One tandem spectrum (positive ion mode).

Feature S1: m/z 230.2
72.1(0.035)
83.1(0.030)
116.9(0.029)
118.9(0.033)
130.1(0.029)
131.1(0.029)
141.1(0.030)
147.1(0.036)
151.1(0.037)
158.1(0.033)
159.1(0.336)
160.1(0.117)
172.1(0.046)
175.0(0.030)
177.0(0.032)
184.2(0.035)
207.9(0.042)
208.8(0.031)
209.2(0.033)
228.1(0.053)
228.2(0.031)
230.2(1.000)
Likely formula C15H19NO ([M+H]+, ion C15H20NO+). It comes off at 3.1 min.

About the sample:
Organism: Pseudomonas
MS platform: maXis
Preparation in this study: Bacterial cultures extracted with ethyl acetate or methanol; LC-MS on a maXis qTOF.
Extract: methanol
Study: Pseudomonas Isolates HumanLung CF
MassIVE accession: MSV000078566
